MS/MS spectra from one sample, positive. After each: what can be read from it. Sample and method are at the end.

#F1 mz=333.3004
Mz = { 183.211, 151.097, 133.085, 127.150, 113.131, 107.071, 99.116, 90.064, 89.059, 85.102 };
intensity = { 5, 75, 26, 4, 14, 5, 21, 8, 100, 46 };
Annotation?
Tentatively 2-[2-(2-tridecoxyethoxy)ethoxy]ethanol, CCCCCCCCCCCCCOCCOCCOCCO or a related isomer (C19H40O4, [M+H]+). Class: Organooxygen compounds. (p = 0.60). It comes off at 366 s.
Possible structures for C19H40O4 [M+H]+ (probability): 0.60 2-[2-(2-tridecoxyethoxy)ethoxy]ethanol, CCCCCCCCCCCCCOCCOCCOCCO; 0.04 2-[2-[2-(11-methyldodecoxy)ethoxy]ethoxy]ethanol, CC(C)CCCCCCCCCCOCCOCCOCCO; 0.36 none of these
Annotated peaks: 85.102 = C6H13+; 99.116 = C7H15+; 107.071 = C4H11O3+; 113.131 = C8H17+; 151.097 = C6H15O4+; 183.211 = C13H27+

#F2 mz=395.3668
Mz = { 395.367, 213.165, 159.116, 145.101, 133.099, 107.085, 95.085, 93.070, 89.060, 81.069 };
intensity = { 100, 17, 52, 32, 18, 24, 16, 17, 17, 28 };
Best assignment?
Ion formula probably C29H47+. Class: Steroids and steroid derivatives. (p = 0.88). It comes off at 389 s.
Possible structures (probability): 0.19 Ikshusterol, CCC(CCC(C)C1CCC2C3C(O)C=C4CC(O)CCC4(C)C3CCC12C)C(C)C as [M+H-2H2O]+; 0.04 Stigmast-4-ene-3,6-diol, CCC(CCC(C)C1CCC2C3CC(O)C4=CC(O)CCC4(C)C3CCC12C)C(C)C as [M+H-2H2O]+; 0.04 CCC(CCC(C)C1CCC2C3C=CC4=CC=CCC4(C)C3CCC12C)C(C)C as [M+H]+; 0.73 none of these
Annotated peaks: 81.069 = C6H9+; 93.070 = C7H9+; 95.085 = C7H11+; 107.085 = C8H11+; 145.101 = C11H13+; 159.116 = C12H15+; 395.367 = C29H47+ (precursor)

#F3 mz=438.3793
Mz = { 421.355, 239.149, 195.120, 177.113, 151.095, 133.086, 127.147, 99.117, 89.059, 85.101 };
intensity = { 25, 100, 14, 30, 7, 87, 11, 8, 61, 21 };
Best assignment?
C23H52NO6+; most likely C23H48O6 as [M+NH4]+. No structure assigned. Class: Organooxygen compounds. (p = 0.84). It comes off at 378 s.
Possible structures for C23H48O6 [M+NH4]+ (probability): 0.13 2-[2-[2-[2-(2-tridecoxyethoxy)ethoxy]ethoxy]ethoxy]ethanol, CCCCCCCCCCCCCOCCOCCOCCOCCOCCO; 0.08 CCCCCCCCCCCC(C)OCCOCCOCCOCCOCCO (in silico); 0.03 CCCCCCCC(CCCCC)OCCOCCOCCOCCOCCO; 0.76 none of these
Annotated peaks: 85.101 = C6H13+; 99.117 = C7H15+; 127.147 = C9H19+; 239.149 = C10H23O6+

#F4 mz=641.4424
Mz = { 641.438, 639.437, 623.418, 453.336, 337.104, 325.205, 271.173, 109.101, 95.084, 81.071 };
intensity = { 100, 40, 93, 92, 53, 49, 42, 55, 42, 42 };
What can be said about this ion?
Ion formula probably C39H61O7+. This spectrum alone may not be enough to confirm it. It comes off at 395 s.

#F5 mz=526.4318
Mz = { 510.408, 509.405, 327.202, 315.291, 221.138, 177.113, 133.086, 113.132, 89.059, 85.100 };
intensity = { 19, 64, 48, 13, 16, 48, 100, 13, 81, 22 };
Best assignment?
C27H60NO8+; most likely C27H56O8 as [M+NH4]+. No structure assigned. Class: Organooxygen compounds. (p = 0.90). It comes off at 364 s.
Possible structures for C27H56O8 [M+NH4]+ (probability): 0.23 CCCCCCCCCCCCCOCCOCCOCCOCCOCCOCCOCCO; 0.16 CC(C)CCCCCCCCCCOCCOCCOCCOCCOCCOCCOCCO; 0.61 none of these
Annotated peaks: 85.100 = C6H13+; 113.132 = C8H17+; 327.202 = C14H31O8+; 509.405 = C27H57O8+ (NH3 lost)

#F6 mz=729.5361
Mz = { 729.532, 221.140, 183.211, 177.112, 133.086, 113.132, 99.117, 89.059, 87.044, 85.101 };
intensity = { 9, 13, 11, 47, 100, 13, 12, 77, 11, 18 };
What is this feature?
Tentatively CCCCCCCCCCCCCOCCOCCOCCOCCOCCOCCOCCOCCOCCOCCOCCOCCO or a related isomer (C37H76O13, [M+H]+). Class: Organooxygen compounds. (p = 0.51). It comes off at 367 s.
Possible structures for C37H76O13 [M+H]+ (probability): 0.36 CCCCCCCCCCCCCOCCOCCOCCOCCOCCOCCOCCOCCOCCOCCOCCOCCO; 0.06 CC(C)CCCCCCCCCCOCCOCCOCCOCCOCCOCCOCCOCCOCCOCCOCCOCCO; 0.05 CCCCCCC(CCCCC)COCCOCCOCCOCCOCCOCCOCCOCCOCCOCCOCCOCCO; 0.04 CCCCCCCC(CCCCC)OCCOCCOCCOCCOCCOCCOCCOCCOCCOCCOCCOCCO; 0.49 none of these
Annotated peaks: 85.101 = C6H13+; 87.044 = C4H7O2+; 89.059 = C4H9O2+; 99.117 = C7H15+; 113.132 = C8H17+; 133.086 = C6H13O3+; 177.112 = C8H17O4+; 183.211 = C13H27+; 729.532 = C37H77O13+ (precursor)

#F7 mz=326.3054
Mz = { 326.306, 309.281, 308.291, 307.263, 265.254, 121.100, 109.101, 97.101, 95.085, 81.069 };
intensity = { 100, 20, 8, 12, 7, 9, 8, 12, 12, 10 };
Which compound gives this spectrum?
Composition C20H40NO2+; not identified further. It comes off at 386 s.

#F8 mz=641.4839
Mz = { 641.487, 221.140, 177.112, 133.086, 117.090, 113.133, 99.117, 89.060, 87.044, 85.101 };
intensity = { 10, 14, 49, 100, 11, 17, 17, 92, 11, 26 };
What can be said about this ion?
Tentatively C13-Alcohol-10-ethoxylate, CCCCCCCCCCCCCOCCOCCOCCOCCOCCOCCOCCOCCOCCOCCO or a related isomer (C33H68O11, [M+H]+). Class: Organooxygen compounds. (p = 0.51). It comes off at 360 s.
Possible structures for C33H68O11 [M+H]+ (probability): 0.34 C13-Alcohol-10-ethoxylate, CCCCCCCCCCCCCOCCOCCOCCOCCOCCOCCOCCOCCOCCOCCO; 0.03 CC(C)CCCCCCCCCCOCCOCCOCCOCCOCCOCCOCCOCCOCCOCCO; 0.63 none of these
Annotated peaks: 85.101 = C6H13+; 87.044 = C4H7O2+; 89.060 = C4H9O2+; 99.117 = C7H15+; 113.133 = C8H17+; 117.090 = C6H13O2+; 133.086 = C6H13O3+; 177.112 = C8H17O4+; 641.487 = C33H69O11+ (precursor)

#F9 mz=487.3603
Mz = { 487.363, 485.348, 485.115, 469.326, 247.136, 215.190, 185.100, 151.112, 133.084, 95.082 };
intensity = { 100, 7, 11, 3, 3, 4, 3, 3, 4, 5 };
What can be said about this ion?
Small ions: 151.112 C10H15O+. No formula scored well. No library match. It comes off at 392 s.

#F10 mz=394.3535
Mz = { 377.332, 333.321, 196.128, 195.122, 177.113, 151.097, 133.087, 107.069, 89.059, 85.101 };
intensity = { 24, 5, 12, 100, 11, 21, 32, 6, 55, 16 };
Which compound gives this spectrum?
C21H48NO5+; most likely C21H44O5 as [M+NH4]+. No structure assigned. Class: Organooxygen compounds. This scan alone may not settle the call. (p = 0.91). It comes off at 382 s.
Possible structures for C21H44O5 [M+NH4]+ (probability): 0.12 2-[2-[2-(2-tridecoxyethoxy)ethoxy]ethoxy]ethanol, CCCCCCCCCCCCCOCCOCCOCCOCCO; 0.06 2-[2-[2-(2-tridecan-7-yloxyethoxy)ethoxy]ethoxy]ethanol, CCCCCCC(CCCCCC)OCCOCCOCCOCCO; 0.04 CCCCCCCCCCCC(C)OCCOCCOCCOCCO (in silico); 0.78 none of these
Annotated peaks: 85.101 = C6H13+; 151.097 = C6H15O4+; 195.122 = C8H19O5+

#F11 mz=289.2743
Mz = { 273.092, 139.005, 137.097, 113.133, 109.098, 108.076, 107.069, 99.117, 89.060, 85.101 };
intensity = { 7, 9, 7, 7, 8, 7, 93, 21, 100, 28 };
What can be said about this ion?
Ion formula probably C17H37O3+. This scan alone may not settle the call. (p = 0.88). It comes off at 376 s.
Possible structures for C17H36O3 [M+H]+ (probability): 0.04 2-(2-tridecoxyethoxy)ethanol, CCCCCCCCCCCCCOCCOCCO; 0.03 2-[2-(11-methyldodecoxy)ethoxy]ethanol, CC(C)CCCCCCCCCCOCCOCCO; 0.03 2-(2-tridecan-5-yloxyethoxy)ethanol, CCCCCCCCC(CCCC)OCCOCCO; 0.90 none of these
Annotated peaks: 85.101 = C6H13+; 99.117 = C7H15+; 113.133 = C8H17+

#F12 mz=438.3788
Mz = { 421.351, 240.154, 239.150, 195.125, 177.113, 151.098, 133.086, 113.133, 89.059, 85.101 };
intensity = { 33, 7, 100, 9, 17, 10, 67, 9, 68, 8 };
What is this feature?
C23H52NO6+; most likely C23H48O6 as [M+NH4]+. No structure assigned. Class: Organooxygen compounds. (p = 0.98). It comes off at 383 s.
Possible structures for C23H48O6 [M+NH4]+ (probability): 0.30 2-[2-[2-[2-(2-tridecoxyethoxy)ethoxy]ethoxy]ethoxy]ethanol, CCCCCCCCCCCCCOCCOCCOCCOCCOCCO; 0.70 none of these
Annotated peaks: 85.101 = C6H13+; 113.133 = C8H17+; 151.098 = C9H13NO+•; 421.351 = C23H49O6+ (NH3 lost)

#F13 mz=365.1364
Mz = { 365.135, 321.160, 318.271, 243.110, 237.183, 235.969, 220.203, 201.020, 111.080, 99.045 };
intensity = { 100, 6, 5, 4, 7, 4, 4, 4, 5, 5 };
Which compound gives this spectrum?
Composition C20H22NaO5+; not identified further. This ion alone may not settle the call. It comes off at 390 s.

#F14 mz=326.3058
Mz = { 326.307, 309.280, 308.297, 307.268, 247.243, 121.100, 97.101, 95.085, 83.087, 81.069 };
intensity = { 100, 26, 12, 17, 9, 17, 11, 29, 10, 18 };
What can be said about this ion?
Composition C20H40NO2+; not identified further. This scan alone may not settle the call. It comes off at 385 s.

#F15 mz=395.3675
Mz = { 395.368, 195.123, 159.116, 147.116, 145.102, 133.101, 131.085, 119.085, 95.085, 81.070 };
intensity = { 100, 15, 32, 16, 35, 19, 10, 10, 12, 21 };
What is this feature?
Ion formula probably C29H47+. Class: Steroids and steroid derivatives. (p = 0.88). It comes off at 391 s.
Possible structures (probability): 0.19 Ikshusterol, CCC(CCC(C)C1CCC2C3C(O)C=C4CC(O)CCC4(C)C3CCC12C)C(C)C as [M+H-2H2O]+; 0.04 Stigmast-4-ene-3,6-diol, CCC(CCC(C)C1CCC2C3CC(O)C4=CC(O)CCC4(C)C3CCC12C)C(C)C as [M+H-2H2O]+; 0.04 CCC(CCC(C)C1CCC2C3C=CC4=CC=CCC4(C)C3CCC12C)C(C)C as [M+H]+; 0.73 none of these
Annotated peaks: 81.070 = C6H9+; 95.085 = C7H11+; 119.085 = C9H11+; 131.085 = C10H11+; 133.101 = C10H13+; 145.102 = C11H13+; 147.116 = C11H15+; 159.116 = C12H15+; 395.368 = C29H47+ (precursor)

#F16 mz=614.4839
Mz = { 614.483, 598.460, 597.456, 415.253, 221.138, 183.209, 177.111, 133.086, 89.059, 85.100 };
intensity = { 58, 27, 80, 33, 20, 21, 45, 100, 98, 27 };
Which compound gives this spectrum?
Tentatively CCCCCCCCCCCCCOCCOCCOCCOCCOCCOCCOCCOCCOCCO or a related isomer (C31H64O10, [M+NH4]+). Class: Organooxygen compounds. (p = 0.51). It comes off at 368 s.
Possible structures for C31H64O10 [M+NH4]+ (probability): 0.37 CCCCCCCCCCCCCOCCOCCOCCOCCOCCOCCOCCOCCOCCO; 0.06 CC(C)CCCCCCCCCCOCCOCCOCCOCCOCCOCCOCCOCCOCCO; 0.04 CCCCCCCCCCC(C)COCCOCCOCCOCCOCCOCCOCCOCCOCCO; 0.53 none of these
Annotated peaks: 85.100 = C6H13+; 89.059 = C4H9O2+; 133.086 = C6H13O3+; 177.111 = C8H17O4+; 183.209 = C13H27+; 221.138 = C10H21O5+; 415.253 = C18H39O10+; 597.456 = C31H65O10+ (NH3 lost); 614.483 = C31H68NO10+ (precursor)

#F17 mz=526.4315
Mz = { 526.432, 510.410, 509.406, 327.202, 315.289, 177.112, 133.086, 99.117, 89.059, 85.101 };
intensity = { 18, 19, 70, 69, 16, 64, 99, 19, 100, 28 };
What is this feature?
C27H60NO8+; most likely C27H56O8 as [M+NH4]+. No structure assigned. Class: Organooxygen compounds. (p = 0.89). It comes off at 367 s.
Possible structures for C27H56O8 [M+NH4]+ (probability): 0.23 CCCCCCCCCCCCCOCCOCCOCCOCCOCCOCCOCCO; 0.16 CC(C)CCCCCCCCCCOCCOCCOCCOCCOCCOCCOCCO; 0.61 none of these
Annotated peaks: 85.101 = C6H13+; 99.117 = C7H15+; 327.202 = C14H31O8+; 526.432 = C27H60NO8+ (precursor)

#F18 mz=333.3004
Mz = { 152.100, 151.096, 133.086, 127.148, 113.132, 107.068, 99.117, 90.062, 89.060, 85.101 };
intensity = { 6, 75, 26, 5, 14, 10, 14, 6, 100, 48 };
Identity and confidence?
Tentatively 2-[2-(2-tridecoxyethoxy)ethoxy]ethanol, CCCCCCCCCCCCCOCCOCCOCCO or a related isomer (C19H40O4, [M+H]+). Class: Organooxygen compounds. (p = 0.61). It comes off at 368 s.
Possible structures for C19H40O4 [M+H]+ (probability): 0.61 2-[2-(2-tridecoxyethoxy)ethoxy]ethanol, CCCCCCCCCCCCCOCCOCCOCCO; 0.04 2-[2-[2-(11-methyldodecoxy)ethoxy]ethoxy]ethanol, CC(C)CCCCCCCCCCOCCOCCOCCO; 0.35 none of these
Annotated peaks: 85.101 = C6H13+; 99.117 = C7H15+; 113.132 = C8H17+; 127.148 = C9H19+; 151.096 = C6H15O4+

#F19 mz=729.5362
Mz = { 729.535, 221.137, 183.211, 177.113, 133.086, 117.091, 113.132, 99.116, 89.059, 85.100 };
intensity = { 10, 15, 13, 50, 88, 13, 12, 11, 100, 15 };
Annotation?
Tentatively CCCCCCCCCCCCCOCCOCCOCCOCCOCCOCCOCCOCCOCCOCCOCCOCCO or a related isomer (C37H76O13, [M+H]+). Class: Organooxygen compounds. (p = 0.51). It comes off at 367 s.
Possible structures for C37H76O13 [M+H]+ (probability): 0.36 CCCCCCCCCCCCCOCCOCCOCCOCCOCCOCCOCCOCCOCCOCCOCCOCCO; 0.06 CC(C)CCCCCCCCCCOCCOCCOCCOCCOCCOCCOCCOCCOCCOCCOCCOCCO; 0.05 CCCCCCC(CCCCC)COCCOCCOCCOCCOCCOCCOCCOCCOCCOCCOCCOCCO; 0.04 CCCCCCCC(CCCCC)OCCOCCOCCOCCOCCOCCOCCOCCOCCOCCOCCOCCO; 0.49 none of these
Annotated peaks: 89.059 = C4H9O2+; 99.116 = C7H15+; 113.132 = C8H17+; 117.091 = C6H13O2+; 133.086 = C6H13O3+; 177.113 = C8H17O4+; 183.211 = C13H27+; 729.535 = C37H77O13+ (precursor)

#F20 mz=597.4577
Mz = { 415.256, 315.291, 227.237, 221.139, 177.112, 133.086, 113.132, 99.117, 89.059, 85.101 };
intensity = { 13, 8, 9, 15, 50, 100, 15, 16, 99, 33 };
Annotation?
C31H65O10+; most likely C31H64O10 as [M+H]+. No structure assigned. Class: Organooxygen compounds. (p = 0.84). It comes off at 362 s.
Possible structures for C31H64O10 [M+H]+ (probability): 0.35 CCCCCCCCCCCCCOCCOCCOCCOCCOCCOCCOCCOCCOCCO; 0.04 CCCCCCCCCCC(C)COCCOCCOCCOCCOCCOCCOCCOCCOCCO; 0.04 CC(C)CCCCCCCCCCOCCOCCOCCOCCOCCOCCOCCOCCOCCO; 0.03 CCCCCCCC(CCCCC)OCCOCCOCCOCCOCCOCCOCCOCCOCCO; 0.54 none of these
Annotated peaks: 85.101 = C6H13+; 89.059 = C4H9O2+; 99.117 = C7H15+; 113.132 = C8H17+; 133.086 = C6H13O3+; 177.112 = C8H17O4+; 227.237 = C15H31O+

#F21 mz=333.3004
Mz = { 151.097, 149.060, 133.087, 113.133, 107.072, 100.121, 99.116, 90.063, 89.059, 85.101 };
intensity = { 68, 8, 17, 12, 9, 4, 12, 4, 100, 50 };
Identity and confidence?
Tentatively 2-[2-(2-tridecoxyethoxy)ethoxy]ethanol, CCCCCCCCCCCCCOCCOCCOCCO or a related isomer (C19H40O4, [M+H]+). Class: Organooxygen compounds. (p = 0.61). It comes off at 367 s.
Possible structures for C19H40O4 [M+H]+ (probability): 0.61 2-[2-(2-tridecoxyethoxy)ethoxy]ethanol, CCCCCCCCCCCCCOCCOCCOCCO; 0.04 2-[2-[2-(11-methyldodecoxy)ethoxy]ethoxy]ethanol, CC(C)CCCCCCCCCCOCCOCCOCCO; 0.35 none of these
Annotated peaks: 85.101 = C6H13+; 99.116 = C7H15+; 113.133 = C8H17+; 151.097 = C6H15O4+

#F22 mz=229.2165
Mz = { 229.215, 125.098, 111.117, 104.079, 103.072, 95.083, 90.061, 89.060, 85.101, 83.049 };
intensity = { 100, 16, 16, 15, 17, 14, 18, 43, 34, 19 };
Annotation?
Composition C14H29O2+; not identified further. It comes off at 388 s.

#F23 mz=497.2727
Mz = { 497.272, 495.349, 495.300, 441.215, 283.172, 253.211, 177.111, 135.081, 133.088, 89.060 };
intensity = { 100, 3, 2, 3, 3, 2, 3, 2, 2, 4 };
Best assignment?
Composition C24H42NaO9+; not identified further. This ion alone may not settle the call. It comes off at 388 s.

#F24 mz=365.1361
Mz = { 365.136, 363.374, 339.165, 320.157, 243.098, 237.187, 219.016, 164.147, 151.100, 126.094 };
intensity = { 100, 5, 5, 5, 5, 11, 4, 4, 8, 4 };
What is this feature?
Composition C20H22NaO5+; not identified further. This ion alone may not settle the call. It comes off at 389 s.

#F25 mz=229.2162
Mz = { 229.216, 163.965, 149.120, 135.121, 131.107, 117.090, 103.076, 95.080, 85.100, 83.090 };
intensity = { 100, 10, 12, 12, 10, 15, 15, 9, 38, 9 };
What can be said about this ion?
C14H29O2+; most likely C14H28O2 as [M+H]+. No structure assigned. It comes off at 387 s.

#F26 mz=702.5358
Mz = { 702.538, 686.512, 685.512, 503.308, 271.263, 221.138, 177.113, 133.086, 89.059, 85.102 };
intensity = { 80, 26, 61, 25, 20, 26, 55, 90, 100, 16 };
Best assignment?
Tentatively CCCCCCCCCCCCCOCCOCCOCCOCCOCCOCCOCCOCCOCCOCCOCCO or a related isomer (C35H72O12, [M+NH4]+). Class: Organooxygen compounds. (p = 0.51). It comes off at 375 s.
Possible structures for C35H72O12 [M+NH4]+ (probability): 0.41 CCCCCCCCCCCCCOCCOCCOCCOCCOCCOCCOCCOCCOCCOCCOCCO; 0.07 CC(C)CCCCCCCCCCOCCOCCOCCOCCOCCOCCOCCOCCOCCOCCOCCO; 0.52 none of these
Annotated peaks: 85.102 = C6H13+; 89.059 = C4H9O2+; 133.086 = C6H13O3+; 221.138 = C10H21O5+; 271.263 = C17H35O2+; 702.538 = C35H76NO12+ (precursor)

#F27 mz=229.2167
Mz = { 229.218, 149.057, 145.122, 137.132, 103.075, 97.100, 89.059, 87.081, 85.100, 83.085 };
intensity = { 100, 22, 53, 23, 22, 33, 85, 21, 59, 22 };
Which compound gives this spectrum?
Small ions: 145.122 C8H17O2+, 87.081 C5H11O+, 83.085 C6H11+. No formula scored well. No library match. It comes off at 388 s.

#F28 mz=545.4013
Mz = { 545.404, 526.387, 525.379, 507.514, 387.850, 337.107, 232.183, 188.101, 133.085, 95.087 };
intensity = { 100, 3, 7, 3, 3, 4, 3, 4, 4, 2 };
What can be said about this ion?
No formula scored well. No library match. It comes off at 395 s.

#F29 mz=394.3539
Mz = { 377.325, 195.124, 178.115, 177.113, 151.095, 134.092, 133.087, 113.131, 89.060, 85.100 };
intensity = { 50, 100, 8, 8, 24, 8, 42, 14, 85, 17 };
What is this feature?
C21H48NO5+; most likely C21H44O5 as [M+NH4]+. No structure assigned. Class: Organooxygen compounds. This scan alone may not settle the call. (p = 0.91). It comes off at 382 s.
Possible structures for C21H44O5 [M+NH4]+ (probability): 0.12 2-[2-[2-(2-tridecoxyethoxy)ethoxy]ethoxy]ethanol, CCCCCCCCCCCCCOCCOCCOCCOCCO; 0.06 2-[2-[2-(2-tridecan-7-yloxyethoxy)ethoxy]ethoxy]ethanol, CCCCCCC(CCCCCC)OCCOCCOCCOCCO; 0.04 CCCCCCCCCCCC(C)OCCOCCOCCOCCO (in silico); 0.78 none of these
Annotated peaks: 113.131 = C8H17+; 151.095 = C6H15O4+; 377.325 = C21H45O5+ (NH3 lost)

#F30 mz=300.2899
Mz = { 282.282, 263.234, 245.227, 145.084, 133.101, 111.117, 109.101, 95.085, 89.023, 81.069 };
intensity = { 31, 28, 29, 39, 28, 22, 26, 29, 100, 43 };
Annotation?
Composition C18H38NO2+; not identified further. Some main peaks are unassigned, so the spectrum may be mixed. It comes off at 374 s.

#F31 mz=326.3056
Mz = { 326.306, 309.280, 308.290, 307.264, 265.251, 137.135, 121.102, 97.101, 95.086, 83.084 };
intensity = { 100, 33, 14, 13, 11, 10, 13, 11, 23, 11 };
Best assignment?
Composition C20H40NO2+; not identified further. It comes off at 387 s.

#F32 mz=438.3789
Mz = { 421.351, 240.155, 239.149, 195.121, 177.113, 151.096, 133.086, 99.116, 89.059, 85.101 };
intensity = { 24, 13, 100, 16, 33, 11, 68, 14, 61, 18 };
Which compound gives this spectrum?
C23H52NO6+; most likely C23H48O6 as [M+NH4]+. No structure assigned. Class: Organooxygen compounds. (p = 0.85). It comes off at 381 s.
Possible structures for C23H48O6 [M+NH4]+ (probability): 0.13 2-[2-[2-[2-(2-tridecoxyethoxy)ethoxy]ethoxy]ethoxy]ethanol, CCCCCCCCCCCCCOCCOCCOCCOCCOCCO; 0.08 CCCCCCCCCCCC(C)OCCOCCOCCOCCOCCO (in silico); 0.03 CCCCCCCC(CCCCC)OCCOCCOCCOCCOCCO; 0.76 none of these
Annotated peaks: 85.101 = C6H13+; 151.096 = C6H15O4+; 239.149 = C10H23O6+; 421.351 = C23H49O6+ (NH3 lost)

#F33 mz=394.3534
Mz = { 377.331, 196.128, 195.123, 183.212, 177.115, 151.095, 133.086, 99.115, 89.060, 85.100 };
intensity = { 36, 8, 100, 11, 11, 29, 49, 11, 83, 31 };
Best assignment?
Tentatively 2-[2-[2-(2-tridecoxyethoxy)ethoxy]ethoxy]ethanol, CCCCCCCCCCCCCOCCOCCOCCOCCO or a related isomer (C21H44O5, [M+NH4]+). Class: Organooxygen compounds. This scan alone may not settle the call. (p = 0.58). It comes off at 377 s.
Possible structures for C21H44O5 [M+NH4]+ (probability): 0.58 2-[2-[2-(2-tridecoxyethoxy)ethoxy]ethoxy]ethanol, CCCCCCCCCCCCCOCCOCCOCCOCCO; 0.42 none of these
Annotated peaks: 195.123 = C8H19O5+

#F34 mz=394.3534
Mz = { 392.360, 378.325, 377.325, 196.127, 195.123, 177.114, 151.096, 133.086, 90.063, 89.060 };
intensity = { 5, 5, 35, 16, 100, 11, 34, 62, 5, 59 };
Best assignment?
C21H48NO5+; most likely C21H44O5 as [M+NH4]+. No structure assigned. Class: Organooxygen compounds. (p = 0.89). It comes off at 384 s.
Possible structures for C21H44O5 [M+NH4]+ (probability): 0.25 2-[2-[2-(2-tridecoxyethoxy)ethoxy]ethoxy]ethanol, CCCCCCCCCCCCCOCCOCCOCCOCCO; 0.03 2-[2-[2-[2-(11-methyldodecoxy)ethoxy]ethoxy]ethoxy]ethanol, CC(C)CCCCCCCCCCOCCOCCOCCOCCO; 0.72 none of these
Annotated peaks: 151.096 = C6H15O4+; 195.123 = C8H19O5+; 377.325 = C21H45O5+ (NH3 lost)

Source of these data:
Sample origin: Homo sapiens
MS platform: maXis
Sample metadata: extract: 90% EtOH; treatment: antibiotic use within <6 months; material: stool; clinical group: born by C-section
Title: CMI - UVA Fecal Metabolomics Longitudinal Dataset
Tags: CMI, GNPS, Fecal, Metabolomics
MassIVE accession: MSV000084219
